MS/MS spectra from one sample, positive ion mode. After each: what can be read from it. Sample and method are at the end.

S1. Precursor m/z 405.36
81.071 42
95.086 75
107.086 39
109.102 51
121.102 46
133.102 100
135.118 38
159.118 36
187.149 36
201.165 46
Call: Low-mass fragments fit 109.102 C8H13+, 107.086 C8H11+, 95.086 C7H11+, 81.071 C6H9+. tR 444 s.

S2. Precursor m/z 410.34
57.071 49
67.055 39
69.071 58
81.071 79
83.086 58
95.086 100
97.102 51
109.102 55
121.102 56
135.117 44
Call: Low-mass fragments fit 109.102 C8H13+, 97.102 C7H13+, 95.086 C7H11+, 83.086 C6H11+, 81.071 C6H9+, 69.071 C5H9+, 67.055 C5H7+. tR 419 s.

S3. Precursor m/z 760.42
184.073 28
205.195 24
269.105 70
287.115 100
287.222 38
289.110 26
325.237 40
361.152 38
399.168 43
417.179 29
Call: No annotation. tR 424 s.

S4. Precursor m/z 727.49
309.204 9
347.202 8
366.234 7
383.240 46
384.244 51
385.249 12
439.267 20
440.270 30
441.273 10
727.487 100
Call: Not annotated. tR 423 s.

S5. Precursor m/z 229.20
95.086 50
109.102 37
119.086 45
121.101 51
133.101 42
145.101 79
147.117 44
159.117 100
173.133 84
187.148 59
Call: Unassigned. tR 414 s.

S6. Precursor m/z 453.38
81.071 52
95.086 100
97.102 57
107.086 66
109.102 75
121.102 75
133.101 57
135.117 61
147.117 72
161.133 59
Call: Low-mass fragments fit 109.102 C8H13+, 107.086 C8H11+, 97.102 C7H13+, 95.086 C7H11+, 81.071 C6H9+. tR 442 s.

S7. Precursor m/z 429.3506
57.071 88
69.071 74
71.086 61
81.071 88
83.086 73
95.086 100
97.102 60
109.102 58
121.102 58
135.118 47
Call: Low-mass fragments fit 109.102 C8H13+, 97.102 C7H13+, 95.086 C7H11+, 83.086 C6H11+. tR 419 s.

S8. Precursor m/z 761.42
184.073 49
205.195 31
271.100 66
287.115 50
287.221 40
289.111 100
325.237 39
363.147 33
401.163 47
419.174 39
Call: Not annotated. tR 424 s.

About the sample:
Organism or sample type: Euphorbiaceae
MS platform: Q-Exactive Plus
Preparation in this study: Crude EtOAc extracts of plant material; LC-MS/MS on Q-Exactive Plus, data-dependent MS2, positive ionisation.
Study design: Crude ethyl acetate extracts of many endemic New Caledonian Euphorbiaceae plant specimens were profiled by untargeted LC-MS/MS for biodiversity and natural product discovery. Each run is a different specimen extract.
Method: Q-Exactive Plus, ddMS2, positive mode
Setting: New Caledonia
Material: plant crude extract
Extract: ethyl acetate
Title: New Caledonian Euphorbiaceae part2
